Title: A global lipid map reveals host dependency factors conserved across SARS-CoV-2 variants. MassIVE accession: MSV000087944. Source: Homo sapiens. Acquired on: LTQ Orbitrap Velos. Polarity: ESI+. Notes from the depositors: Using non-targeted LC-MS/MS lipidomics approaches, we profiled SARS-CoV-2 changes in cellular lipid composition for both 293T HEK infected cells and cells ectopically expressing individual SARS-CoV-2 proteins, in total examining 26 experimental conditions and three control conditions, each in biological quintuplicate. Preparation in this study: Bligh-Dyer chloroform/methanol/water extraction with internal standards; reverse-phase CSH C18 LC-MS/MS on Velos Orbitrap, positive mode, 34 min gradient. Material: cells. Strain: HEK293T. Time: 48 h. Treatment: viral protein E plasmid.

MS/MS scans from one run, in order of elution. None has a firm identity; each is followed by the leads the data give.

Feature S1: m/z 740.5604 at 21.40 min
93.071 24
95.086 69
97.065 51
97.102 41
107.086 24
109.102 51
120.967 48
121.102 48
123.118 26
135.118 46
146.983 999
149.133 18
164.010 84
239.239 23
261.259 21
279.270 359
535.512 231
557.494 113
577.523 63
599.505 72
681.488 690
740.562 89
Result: Ion C40H80NNaO7P+, likely [M+Na]+ of C40H80NO7P; structure open. Likely class: Glycerophospholipids.
Peak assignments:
  m/z 95.086 C7H11+
  m/z 97.065 C6H9O+
  m/z 97.102 C7H13+
  m/z 109.102 C8H13+
  m/z 121.102 C9H13+
  m/z 135.118 C10H15+
  m/z 146.983 C2H5NaO4P+
  m/z 164.010 C2H8NNaO4P+
  m/z 279.270 C19H35O+
  m/z 535.512 C35H67O3+
  m/z 577.523 C37H69O4+
  m/z 681.488 C37H71NaO7P+
  m/z 740.562 C40H80NNaO7P+ (precursor)

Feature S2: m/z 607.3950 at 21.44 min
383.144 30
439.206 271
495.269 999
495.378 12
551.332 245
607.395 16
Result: Ion C38H56O4P+, likely [M+H]+ of C38H55O4P; structure open. Likely class: Organic phosphoric acids and derivatives.
Peak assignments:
  m/z 439.206 C26H32O4P+
  m/z 495.269 C30H40O4P+
  m/z 551.332 C34H48O4P+
  m/z 607.395 C38H56O4P+ (precursor)
Chance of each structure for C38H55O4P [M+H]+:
  CC(C)(C)c1ccc(OP(=O)(Oc2ccc(C(C)(C)C)cc2C(C)(C)C)Oc2ccc(C(C)(C)C)cc2C(C)(C)C)cc1 (in silico) 0.16
  (2-tert-butylphenyl) bis(2,4-ditert-butylphenyl) phosphate, CC(C)(C)c1ccc(OP(=O)(Oc2ccccc2C(C)(C)C)Oc2ccc(C(C)(C)C)cc2C(C)(C)C)c(C(C)(C)C)c1 0.04
  other 0.80

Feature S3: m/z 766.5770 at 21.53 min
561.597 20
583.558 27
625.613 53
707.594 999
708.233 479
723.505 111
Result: Best ion formula, uncertain: C44H81NO7P+. A better scan would help confirm this. Much of the strong signal is not assigned to this ion.

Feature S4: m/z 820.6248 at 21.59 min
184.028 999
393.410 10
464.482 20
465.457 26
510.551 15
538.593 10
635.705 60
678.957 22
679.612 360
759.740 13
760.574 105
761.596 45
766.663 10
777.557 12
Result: Best ion formula, uncertain: C48H87NO7P+. A better scan would help confirm this.

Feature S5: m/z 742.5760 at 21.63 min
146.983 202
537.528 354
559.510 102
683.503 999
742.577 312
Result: Ion C40H82NNaO7P+, likely [M+Na]+ of C40H82NO7P; structure open. Likely class: Glycerophospholipids.
Peak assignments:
  m/z 146.983 C2H5NaO4P+
  m/z 537.528 C35H69O3+
  m/z 559.510 C35H68NaO3+
  m/z 683.503 C37H73NaO7P+
  m/z 742.577 C40H82NNaO7P+ (precursor)

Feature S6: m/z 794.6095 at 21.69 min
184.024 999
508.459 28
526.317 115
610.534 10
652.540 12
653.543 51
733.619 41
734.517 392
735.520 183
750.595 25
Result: Best ion formula, uncertain: C46H85NO7P+.

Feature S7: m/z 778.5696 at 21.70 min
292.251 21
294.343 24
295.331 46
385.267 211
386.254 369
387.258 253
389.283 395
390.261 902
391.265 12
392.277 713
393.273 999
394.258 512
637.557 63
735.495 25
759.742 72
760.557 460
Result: Best ion formula, uncertain: C45H79NO7P+. The selected precursor is its M+2 isotope peak.

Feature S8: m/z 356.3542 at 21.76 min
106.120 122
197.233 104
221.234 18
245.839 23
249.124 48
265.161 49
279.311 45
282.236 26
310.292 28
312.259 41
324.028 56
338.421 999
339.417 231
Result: Ion formula C22H46NO2+; adduct and structure open. A better scan would help confirm this. Much of the strong signal is not assigned to this ion.

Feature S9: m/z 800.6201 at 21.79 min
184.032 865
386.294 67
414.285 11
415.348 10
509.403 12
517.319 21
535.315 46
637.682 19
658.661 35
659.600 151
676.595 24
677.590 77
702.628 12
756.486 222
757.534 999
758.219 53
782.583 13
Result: Best ion formula, uncertain: C45H87NO8P+. A better scan would help confirm this. Much of the strong signal is not assigned to this ion.

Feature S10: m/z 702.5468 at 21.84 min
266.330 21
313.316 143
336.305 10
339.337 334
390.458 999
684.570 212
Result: Best ion formula, uncertain: C39H77NO7P+. A better scan would help confirm this.

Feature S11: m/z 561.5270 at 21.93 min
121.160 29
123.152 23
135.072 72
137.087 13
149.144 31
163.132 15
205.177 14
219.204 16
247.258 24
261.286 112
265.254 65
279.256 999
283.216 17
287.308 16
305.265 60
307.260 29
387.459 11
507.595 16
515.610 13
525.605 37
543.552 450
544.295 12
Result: Best ion formula, uncertain: C37H69O3+. A better scan would help confirm this. Much of the strong signal is not assigned to this ion.

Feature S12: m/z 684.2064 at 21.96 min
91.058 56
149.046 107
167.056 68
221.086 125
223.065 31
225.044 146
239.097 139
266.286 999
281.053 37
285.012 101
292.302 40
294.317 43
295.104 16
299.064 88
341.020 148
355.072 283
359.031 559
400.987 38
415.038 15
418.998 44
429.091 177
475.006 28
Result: Likely siloxane background ion.

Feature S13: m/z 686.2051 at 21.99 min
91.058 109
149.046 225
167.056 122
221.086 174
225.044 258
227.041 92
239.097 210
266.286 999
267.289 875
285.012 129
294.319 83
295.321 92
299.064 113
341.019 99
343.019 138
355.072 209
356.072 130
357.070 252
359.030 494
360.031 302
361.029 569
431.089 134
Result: Likely siloxane background ion.

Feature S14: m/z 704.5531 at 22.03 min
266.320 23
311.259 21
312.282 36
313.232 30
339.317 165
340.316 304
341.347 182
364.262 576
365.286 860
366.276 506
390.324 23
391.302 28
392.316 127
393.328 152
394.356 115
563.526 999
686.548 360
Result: Best ion formula, uncertain: C39H77NO7P+. The selected precursor is its M+2 isotope peak.

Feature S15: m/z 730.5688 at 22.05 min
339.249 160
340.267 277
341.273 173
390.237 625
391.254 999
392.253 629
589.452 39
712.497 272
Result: Best ion formula, uncertain: C41H79NO7P+. The selected precursor is its M+2 isotope peak.

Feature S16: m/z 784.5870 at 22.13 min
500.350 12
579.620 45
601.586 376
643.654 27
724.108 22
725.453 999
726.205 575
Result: Best ion formula, uncertain: C42H84NNaO8P+. A better scan would help confirm this. Much of the strong signal is not assigned to this ion.

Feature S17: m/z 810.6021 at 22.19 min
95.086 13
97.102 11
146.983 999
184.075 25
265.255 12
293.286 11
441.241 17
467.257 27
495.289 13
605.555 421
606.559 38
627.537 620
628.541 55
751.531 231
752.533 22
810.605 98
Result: Ion formula C44H86NNaO8P+; adduct and structure open. A better scan would help confirm this.
Peak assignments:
  m/z 146.983 C2H5NaO4P+
  m/z 605.555 C39H73O4+
  m/z 751.531 C41H77NaO8P+
  m/z 810.605 C44H86NNaO8P+ (precursor)

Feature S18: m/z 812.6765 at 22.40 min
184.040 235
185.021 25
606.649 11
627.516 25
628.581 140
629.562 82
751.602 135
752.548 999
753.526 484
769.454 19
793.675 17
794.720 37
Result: Best ion formula, uncertain: C47H92N2O6P+. The selected precursor is its M+1 isotope peak.

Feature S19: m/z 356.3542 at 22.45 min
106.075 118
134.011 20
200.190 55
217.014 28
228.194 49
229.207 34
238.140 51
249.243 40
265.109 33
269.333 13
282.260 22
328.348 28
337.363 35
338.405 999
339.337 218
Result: Best ion formula, uncertain: C22H46NO2+. Much of the strong signal is not assigned to this ion.

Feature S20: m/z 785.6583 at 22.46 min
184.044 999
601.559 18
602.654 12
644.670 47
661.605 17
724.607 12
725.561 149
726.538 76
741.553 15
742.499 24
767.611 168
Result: Best ion formula, uncertain: C45H90N2O6P+. A better scan would help confirm this.

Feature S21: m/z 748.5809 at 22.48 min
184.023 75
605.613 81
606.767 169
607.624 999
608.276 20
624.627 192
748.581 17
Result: Best ion formula, uncertain: C41H81NO8P+. The selected precursor is its M+2 isotope peak.

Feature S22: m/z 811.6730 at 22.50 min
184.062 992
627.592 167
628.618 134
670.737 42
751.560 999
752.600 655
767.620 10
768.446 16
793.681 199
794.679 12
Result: Best ion formula, uncertain: C47H92N2O6P+. A better scan would help confirm this.
